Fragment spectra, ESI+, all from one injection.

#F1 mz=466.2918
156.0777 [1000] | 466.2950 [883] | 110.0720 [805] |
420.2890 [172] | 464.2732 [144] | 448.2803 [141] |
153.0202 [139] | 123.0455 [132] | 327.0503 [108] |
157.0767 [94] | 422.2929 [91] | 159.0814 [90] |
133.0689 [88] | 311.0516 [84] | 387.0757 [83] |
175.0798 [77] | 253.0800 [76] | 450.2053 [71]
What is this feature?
Likely formula C24H39N3O6 ([M+H]+, ion C24H40N3O6+). A better scan would help confirm this. (p = 0.72). It comes off at 3.8 min.
Annotated peaks: 110.0720: C5H8N3+ | 123.0455: C7H7O2+ | 153.0202: C7H5O4+ | 156.0777: C6H10N3O2+ | 157.0767: C10H9N2+ | 159.0814: C11H11O+ | 420.2890: C23H38N3O4+ | 448.2803: C24H38N3O5+ | 466.2950: C24H40N3O6+ precursor

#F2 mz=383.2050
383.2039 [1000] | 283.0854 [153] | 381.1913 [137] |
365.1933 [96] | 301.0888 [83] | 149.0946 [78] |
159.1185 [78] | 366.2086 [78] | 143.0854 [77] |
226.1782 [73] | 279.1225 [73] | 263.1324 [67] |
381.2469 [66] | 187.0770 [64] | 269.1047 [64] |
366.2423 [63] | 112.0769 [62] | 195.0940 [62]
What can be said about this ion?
Ion formula probably C24H31O2S+. A better scan would help confirm this. It comes off at 3.8 min.

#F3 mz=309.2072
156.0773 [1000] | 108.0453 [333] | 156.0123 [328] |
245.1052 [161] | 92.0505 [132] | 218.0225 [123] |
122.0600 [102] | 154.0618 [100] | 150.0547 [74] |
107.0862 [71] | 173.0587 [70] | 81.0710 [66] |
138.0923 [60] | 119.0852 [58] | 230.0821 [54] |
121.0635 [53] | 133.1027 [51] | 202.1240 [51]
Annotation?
Ion formula probably C18H29O4+. A better scan would help confirm this. Some main peaks are unassigned, so the spectrum may be mixed. It comes off at 3.9 min.

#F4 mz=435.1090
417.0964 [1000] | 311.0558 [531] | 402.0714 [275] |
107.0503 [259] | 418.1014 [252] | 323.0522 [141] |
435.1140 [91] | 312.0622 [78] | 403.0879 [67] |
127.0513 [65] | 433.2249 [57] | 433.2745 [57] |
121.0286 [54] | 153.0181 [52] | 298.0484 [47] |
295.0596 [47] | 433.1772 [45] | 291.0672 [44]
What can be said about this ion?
Likely formula C24H18O8 ([M+H]+, ion C24H19O8+). (p = 0.82). It comes off at 3.9 min.
Annotated peaks: 107.0503: C7H7O+ | 121.0286: C7H5O2+ | 153.0181: C7H5O4+ | 291.0672: C18H11O4+ | 295.0596: C17H11O5+ | 311.0558: C17H11O6+ | 403.0879: C23H15O7+ | 417.0964: C24H17O7+ | 435.1140: C24H19O8+ precursor

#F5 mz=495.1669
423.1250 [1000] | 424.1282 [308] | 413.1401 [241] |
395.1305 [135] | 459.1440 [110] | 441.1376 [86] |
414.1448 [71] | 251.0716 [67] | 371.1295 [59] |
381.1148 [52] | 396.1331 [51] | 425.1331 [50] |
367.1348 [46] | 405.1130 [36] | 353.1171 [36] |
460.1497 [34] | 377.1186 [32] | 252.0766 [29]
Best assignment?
Ion formula probably C27H27O9+. (p = 0.52). It comes off at 3.9 min.
Annotated peaks: 251.0716: C16H11O3+ | 367.1348: C25H19O3+ | 371.1295: C24H19O4+ | 381.1148: C25H17O4+ | 395.1305: C26H19O4+ | 413.1401: C26H21O5+ | 423.1250: C27H19O5+ | 441.1376: C27H21O6+ | 459.1440: C27H23O7+

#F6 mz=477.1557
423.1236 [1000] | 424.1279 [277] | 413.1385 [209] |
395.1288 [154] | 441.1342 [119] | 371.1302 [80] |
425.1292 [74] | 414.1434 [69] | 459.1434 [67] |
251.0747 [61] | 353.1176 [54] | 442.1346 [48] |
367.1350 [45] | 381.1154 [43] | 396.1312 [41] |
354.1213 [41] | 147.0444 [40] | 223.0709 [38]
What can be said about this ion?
Likely formula C27H24O8 ([M+H]+, ion C27H25O8+). (p = 0.87). It comes off at 3.9 min.
Annotated peaks: 147.0444: C9H7O2+ | 251.0747: C9H15O8+ | 353.1176: C24H17O3+ | 367.1350: C25H19O3+ | 371.1302: C24H19O4+ | 381.1154: C25H17O4+ | 395.1288: C26H19O4+ | 413.1385: C26H21O5+ | 423.1236: C27H19O5+ | 441.1342: C27H21O6+ | 459.1434: C27H23O7+

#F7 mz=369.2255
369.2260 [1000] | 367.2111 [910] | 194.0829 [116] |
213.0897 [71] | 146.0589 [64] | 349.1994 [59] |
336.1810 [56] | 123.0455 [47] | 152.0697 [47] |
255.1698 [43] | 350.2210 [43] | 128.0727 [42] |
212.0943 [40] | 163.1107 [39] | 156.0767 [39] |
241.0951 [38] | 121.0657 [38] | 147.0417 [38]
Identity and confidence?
Ion formula probably C18H34NaO6+. A better scan would help confirm this. It comes off at 3.9 min.

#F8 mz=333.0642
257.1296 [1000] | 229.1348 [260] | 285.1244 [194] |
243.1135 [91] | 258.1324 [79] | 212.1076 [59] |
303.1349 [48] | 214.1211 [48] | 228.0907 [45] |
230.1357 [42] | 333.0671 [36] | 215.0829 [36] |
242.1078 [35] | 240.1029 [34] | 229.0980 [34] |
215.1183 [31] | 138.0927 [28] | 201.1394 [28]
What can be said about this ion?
Composition C12H14N4NaO4S+; not identified further. This ion alone may not settle the call. Some main peaks are unassigned, so the spectrum may be mixed. It comes off at 3.9 min.

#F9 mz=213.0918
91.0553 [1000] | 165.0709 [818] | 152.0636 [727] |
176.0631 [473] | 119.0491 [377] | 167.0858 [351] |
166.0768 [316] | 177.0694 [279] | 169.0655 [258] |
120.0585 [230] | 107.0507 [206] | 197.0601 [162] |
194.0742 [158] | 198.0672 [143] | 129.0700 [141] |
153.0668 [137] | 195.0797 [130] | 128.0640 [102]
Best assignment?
Likely formula C14H12O2 ([M+H]+, ion C14H13O2+). (p = 0.90). It comes off at 3.9 min.
Chance of each structure for C14H12O2 [M+H]+: 3-[(E)-2-(4-hydroxyphenyl)ethenyl]phenol, Oc1ccc(C=Cc2cccc(O)c2)cc1 (0.08) | stilbene-4,4'-diol, Oc1ccc(C=Cc2ccc(O)cc2)cc1 (0.07) | not listed (0.85)
Annotated peaks: 91.0553: C7H7+ | 107.0507: C7H7O+ | 119.0491: C8H7O+ | 129.0700: C10H9+ | 165.0709: C13H9+ | 167.0858: C13H11+ | 169.0655: C12H9O+ | 177.0694: C14H9+ | 195.0797: C14H11O+ | 197.0601: C13H9O2+

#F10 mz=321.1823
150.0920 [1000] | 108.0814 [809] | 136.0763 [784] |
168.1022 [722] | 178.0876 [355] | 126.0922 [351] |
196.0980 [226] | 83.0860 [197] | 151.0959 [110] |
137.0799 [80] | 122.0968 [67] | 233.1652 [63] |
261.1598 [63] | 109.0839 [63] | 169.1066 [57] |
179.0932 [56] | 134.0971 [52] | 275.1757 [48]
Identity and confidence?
Likely formula C17H24N2O4 ([M+H]+, ion C17H25N2O4+). (p = 0.89). It comes off at 4.0 min.
Annotated peaks: 83.0860: C6H11+ | 108.0814: C7H10N+ | 122.0968: C8H12N+ | 126.0922: C7H12NO+ | 134.0971: C9H12N+ | 136.0763: C8H10NO+ | 150.0920: C9H12NO+ | 168.1022: C9H14NO2+ | 178.0876: C10H12NO2+ | 196.0980: C10H14NO3+ | 233.1652: C14H21N2O+ | 261.1598: C15H21N2O2+ | 275.1757: C16H23N2O2+

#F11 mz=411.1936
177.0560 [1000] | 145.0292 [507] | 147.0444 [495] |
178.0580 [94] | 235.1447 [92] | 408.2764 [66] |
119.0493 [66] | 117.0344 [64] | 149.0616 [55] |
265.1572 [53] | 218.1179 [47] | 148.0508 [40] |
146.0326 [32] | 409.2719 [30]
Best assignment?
[M+H]+ of C23H26N2O5, probably COc1cc(C=CC(=O)NCCCCNC(=O)C=Cc2ccc(O)cc2)ccc1O. Likely class: Cinnamic acids and derivatives. (p = 0.72). It comes off at 4.1 min.
Chance of each structure for C23H26N2O5 [M+H]+: COc1cc(C=CC(=O)NCCCCNC(=O)C=Cc2ccc(O)cc2)ccc1O (0.72) | Coumaroyl feruloylputrescine, COc1cc(C=CC(=O)N(CCCCN)C(=O)C=Cc2ccc(O)cc2)ccc1O (0.04) | not listed (0.24)
Annotated peaks: 117.0344: C8H5O+ | 119.0493: C8H7O+ | 145.0292: C9H5O2+ | 147.0444: C9H7O2+ coumaroyl acylium | 149.0616: C9H9O2+ | 177.0560: C10H9O3+ feruloyl acylium | 218.1179: C13H16NO2+ | 235.1447: C13H19N2O2+

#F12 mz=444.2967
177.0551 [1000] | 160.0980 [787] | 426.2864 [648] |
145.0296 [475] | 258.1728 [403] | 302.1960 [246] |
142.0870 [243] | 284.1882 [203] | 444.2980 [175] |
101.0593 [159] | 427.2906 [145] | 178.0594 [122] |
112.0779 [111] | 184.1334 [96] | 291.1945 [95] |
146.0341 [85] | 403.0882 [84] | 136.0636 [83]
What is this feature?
Composition C23H42NO7+; not identified further. A better scan would help confirm this. (p = 0.92). It comes off at 4.1 min.
Annotated peaks: 101.0593: C5H9O2+ | 112.0779: C6H10NO+ | 142.0870: C7H12NO2+ | 145.0296: C9H5O2+ | 160.0980: C7H14NO3+ | 177.0551: C10H9O3+ | 184.1334: C10H18NO2+ | 258.1728: C13H24NO4+ | 284.1882: C15H26NO4+ | 302.1960: C15H28NO5+ | 426.2864: C23H40NO6+ | 444.2980: C23H42NO7+ precursor

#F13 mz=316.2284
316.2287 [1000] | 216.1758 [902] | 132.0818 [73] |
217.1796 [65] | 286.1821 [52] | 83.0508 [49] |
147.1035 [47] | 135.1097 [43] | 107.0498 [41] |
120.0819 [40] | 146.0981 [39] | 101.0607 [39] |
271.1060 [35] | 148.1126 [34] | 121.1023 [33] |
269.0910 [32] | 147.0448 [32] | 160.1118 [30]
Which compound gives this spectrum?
Ion formula probably C20H30NO2+. A better scan would help confirm this. (p = 0.77). It comes off at 4.1 min.
Annotated peaks: 83.0508: C5H7O+ | 101.0607: C5H9O2+ | 107.0498: C7H7O+ | 120.0819: C8H10N+ | 132.0818: C9H10N+ | 146.0981: C10H12N+ | 216.1758: C15H22N+ | 286.1821: C18H24NO2+ | 316.2287: C20H30NO2+ precursor

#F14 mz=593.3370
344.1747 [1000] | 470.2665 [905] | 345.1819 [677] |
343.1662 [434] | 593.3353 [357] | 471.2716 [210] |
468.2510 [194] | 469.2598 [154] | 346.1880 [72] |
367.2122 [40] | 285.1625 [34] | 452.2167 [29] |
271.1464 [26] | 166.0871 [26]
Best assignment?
Likely formula C33H44N4O6 ([M+H]+, ion C33H45N4O6+). Likely class: Tetrapyrroles and derivatives. A better scan would help confirm this. (p = 0.80). It comes off at 4.2 min.
Chance of each structure for C33H44N4O6 [M+H]+: CCC1=C(C)C(=O)NC1CC1=NC(=Cc2[nH]c(CC3NC(=O)C(CC)C3C)c(C)c2CCC(=O)O)C(CCC(=O)O)=C1C (in silico) (0.10) | CCC=C(C)C(Cc1[nH]c(C=C2N=C(CC3NC(=O)C(C)=C3CC)C(C)=C2CCC(=O)O)c(CCC(=O)O)c1C)NC=O (0.03) | not listed (0.87)
Annotated peaks: 469.2598: C28H37O6+ | 593.3353: C33H45N4O6+ precursor

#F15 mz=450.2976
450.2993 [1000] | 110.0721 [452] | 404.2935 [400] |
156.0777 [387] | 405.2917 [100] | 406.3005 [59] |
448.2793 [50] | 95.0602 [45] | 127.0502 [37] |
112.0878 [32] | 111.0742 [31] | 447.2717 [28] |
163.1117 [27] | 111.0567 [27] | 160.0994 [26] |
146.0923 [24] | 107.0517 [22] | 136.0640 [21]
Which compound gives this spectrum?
Ion formula probably C24H40N3O5+. A better scan would help confirm this. (p = 0.79). It comes off at 4.2 min.
Annotated peaks: 95.0602: C5H7N2+ | 110.0721: C5H8N3+ | 111.0567: C5H7N2O+ | 112.0878: C5H10N3+ | 127.0502: C5H7N2O2+ | 146.0923: C5H12N3O2+ | 156.0777: C6H10N3O2+ | 163.1117: C11H15O+ | 404.2935: C23H38N3O3+ | 450.2993: C24H40N3O5+ precursor

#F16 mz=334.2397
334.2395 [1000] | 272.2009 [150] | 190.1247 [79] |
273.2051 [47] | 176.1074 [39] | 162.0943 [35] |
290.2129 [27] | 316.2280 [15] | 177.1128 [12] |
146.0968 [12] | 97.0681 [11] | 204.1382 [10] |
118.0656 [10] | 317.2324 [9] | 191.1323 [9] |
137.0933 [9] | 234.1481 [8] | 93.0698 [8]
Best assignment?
Likely formula C20H31NO3 ([M+H]+, ion C20H32NO3+). (p = 0.84). It comes off at 4.3 min.
Annotated peaks: 93.0698: C7H9+ | 118.0656: C8H8N+ | 146.0968: C10H12N+ | 176.1074: C11H14NO+ | 190.1247: C12H16NO+ | 204.1382: C13H18NO+ | 234.1481: C14H20NO2+ | 272.2009: C18H26NO+ | 290.2129: C18H28NO2+ | 316.2280: C20H30NO2+ | 334.2395: C20H32NO3+ precursor

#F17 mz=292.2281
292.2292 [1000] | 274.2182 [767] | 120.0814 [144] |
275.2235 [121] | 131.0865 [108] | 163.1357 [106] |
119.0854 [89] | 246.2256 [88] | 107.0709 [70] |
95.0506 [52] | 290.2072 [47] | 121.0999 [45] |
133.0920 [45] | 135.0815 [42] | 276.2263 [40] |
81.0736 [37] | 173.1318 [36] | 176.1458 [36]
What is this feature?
Likely formula C18H29NO2 ([M+H]+, ion C18H30NO2+). (p = 0.82). It comes off at 4.3 min.
Annotated peaks: 95.0506: C6H7O+ | 119.0854: C9H11+ | 120.0814: C8H10N+ | 121.0999: C9H13+ | 131.0865: C10H11+ | 135.0815: C9H11O+ | 173.1318: C13H17+ | 176.1458: C12H18N+ | 246.2256: C17H28N+ | 274.2182: C18H28NO+ | 292.2292: C18H30NO2+ precursor

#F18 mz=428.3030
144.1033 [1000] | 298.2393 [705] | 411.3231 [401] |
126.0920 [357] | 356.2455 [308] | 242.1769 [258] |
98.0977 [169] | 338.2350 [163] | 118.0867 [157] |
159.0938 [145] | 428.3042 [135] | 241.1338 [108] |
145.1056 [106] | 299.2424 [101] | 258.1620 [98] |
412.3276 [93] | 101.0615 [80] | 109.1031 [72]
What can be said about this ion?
Ion formula probably C23H42NO6+. (p = 0.50). It comes off at 4.3 min.
Annotated peaks: 98.0977: C6H12N+ | 101.0615: C5H9O2+ | 109.1031: C8H13+ | 118.0867: C5H12NO2+ | 126.0920: C7H12NO+ | 144.1033: C7H14NO2+ | 242.1769: C13H24NO3+ | 298.2393: C17H32NO3+ | 338.2350: C19H32NO4+ | 356.2455: C19H34NO5+ | 428.3042: C23H42NO6+ precursor

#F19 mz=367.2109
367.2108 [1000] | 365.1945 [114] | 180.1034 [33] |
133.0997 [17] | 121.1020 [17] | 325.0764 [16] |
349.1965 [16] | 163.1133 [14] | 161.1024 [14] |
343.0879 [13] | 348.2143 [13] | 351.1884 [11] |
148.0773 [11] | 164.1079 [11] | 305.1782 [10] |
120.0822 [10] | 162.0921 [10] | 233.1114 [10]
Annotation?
Ion formula probably C18H32NaO6+. A better scan would help confirm this. It comes off at 4.3 min.

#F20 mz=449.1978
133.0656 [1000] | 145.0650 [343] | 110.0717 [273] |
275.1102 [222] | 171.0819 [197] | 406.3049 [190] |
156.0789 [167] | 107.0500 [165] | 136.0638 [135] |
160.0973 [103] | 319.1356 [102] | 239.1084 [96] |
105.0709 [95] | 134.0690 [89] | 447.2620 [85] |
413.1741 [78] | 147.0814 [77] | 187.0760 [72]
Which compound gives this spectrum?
Likely formula C27H28O6 ([M+H]+, ion C27H29O6+). (p = 0.84). It comes off at 4.4 min.
Annotated peaks: 105.0709: C8H9+ | 107.0500: C7H7O+ | 133.0656: C9H9O+ | 145.0650: C10H9O+ | 147.0814: C10H11O+ | 171.0819: C12H11O+ | 187.0760: C12H11O2+ | 239.1084: C16H15O2+ | 275.1102: C19H15O2+ | 319.1356: C21H19O3+ | 413.1741: C27H25O4+

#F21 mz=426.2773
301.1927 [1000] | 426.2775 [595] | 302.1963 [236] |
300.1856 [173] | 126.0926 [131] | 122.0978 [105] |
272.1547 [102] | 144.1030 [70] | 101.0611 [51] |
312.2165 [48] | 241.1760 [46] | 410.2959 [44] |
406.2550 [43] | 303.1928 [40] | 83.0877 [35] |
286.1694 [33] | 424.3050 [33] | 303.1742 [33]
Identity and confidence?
Ion formula probably C25H36N3O3+. (p = 0.69). It comes off at 4.5 min.
Annotated peaks: 101.0611: C5H9O2+ | 122.0978: C8H12N+ | 126.0926: C7H12NO+ | 144.1030: C7H14NO2+ | 301.1927: C18H25N2O2+ | 426.2775: C25H36N3O3+ precursor

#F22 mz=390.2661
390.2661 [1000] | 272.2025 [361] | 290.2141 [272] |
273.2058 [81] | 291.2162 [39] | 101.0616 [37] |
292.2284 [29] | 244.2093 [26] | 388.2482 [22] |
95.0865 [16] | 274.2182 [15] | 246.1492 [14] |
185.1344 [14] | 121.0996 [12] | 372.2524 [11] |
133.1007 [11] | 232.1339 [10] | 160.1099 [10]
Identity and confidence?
Likely formula C23H35NO4 ([M+H]+, ion C23H36NO4+). (p = 0.79). It comes off at 4.5 min.
Annotated peaks: 95.0865: C7H11+ | 101.0616: C5H9O2+ | 244.2093: C17H26N+ | 272.2025: C18H26NO+ | 274.2182: C18H28NO+ | 290.2141: C18H28NO2+ | 292.2284: C18H30NO2+ | 390.2661: C23H36NO4+ precursor

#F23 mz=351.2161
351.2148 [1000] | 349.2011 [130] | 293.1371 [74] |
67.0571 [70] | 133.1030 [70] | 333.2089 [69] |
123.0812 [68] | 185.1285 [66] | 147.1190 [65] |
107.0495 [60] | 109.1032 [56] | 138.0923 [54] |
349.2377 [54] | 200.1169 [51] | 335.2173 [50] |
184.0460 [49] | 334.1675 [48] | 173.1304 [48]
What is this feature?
Ion formula probably C20H31O5+. It comes off at 4.6 min.

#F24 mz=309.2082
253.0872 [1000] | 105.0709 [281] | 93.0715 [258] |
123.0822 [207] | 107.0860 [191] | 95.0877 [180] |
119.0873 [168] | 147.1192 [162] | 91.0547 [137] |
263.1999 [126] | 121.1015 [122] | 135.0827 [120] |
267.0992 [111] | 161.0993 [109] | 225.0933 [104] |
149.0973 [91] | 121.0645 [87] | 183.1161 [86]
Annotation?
Ion formula probably C18H29O4+. (p = 0.72). It comes off at 4.7 min.
Annotated peaks: 91.0547: C7H7+ | 93.0715: C7H9+ | 95.0877: C7H11+ | 105.0709: C8H9+ | 107.0860: C8H11+ | 119.0873: C9H11+ | 121.0645: C8H9O+ | 121.1015: C9H13+ | 123.0822: C8H11O+ | 135.0827: C9H11O+ | 147.1192: C11H15+ | 149.0973: C10H13O+ | 263.1999: C17H27O2+

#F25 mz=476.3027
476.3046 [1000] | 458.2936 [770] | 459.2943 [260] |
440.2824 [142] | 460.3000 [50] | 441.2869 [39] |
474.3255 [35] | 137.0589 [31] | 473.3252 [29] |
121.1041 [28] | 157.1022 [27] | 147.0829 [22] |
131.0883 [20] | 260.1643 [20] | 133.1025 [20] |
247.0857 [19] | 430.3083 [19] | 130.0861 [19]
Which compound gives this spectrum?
Likely formula C27H41NO6 ([M+H]+, ion C27H42NO6+). (p = 0.85). It comes off at 4.8 min.
Annotated peaks: 137.0589: C8H9O2+ | 440.2824: C27H38NO4+ | 458.2936: C27H40NO5+ | 476.3046: C27H42NO6+ precursor

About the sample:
Source: Ceratotherium simum simum
Mass spectrometer: maXis
Preparation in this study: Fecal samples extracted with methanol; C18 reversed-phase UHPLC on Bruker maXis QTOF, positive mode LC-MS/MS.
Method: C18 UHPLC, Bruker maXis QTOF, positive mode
Material: feces
Extract: methanol
Project: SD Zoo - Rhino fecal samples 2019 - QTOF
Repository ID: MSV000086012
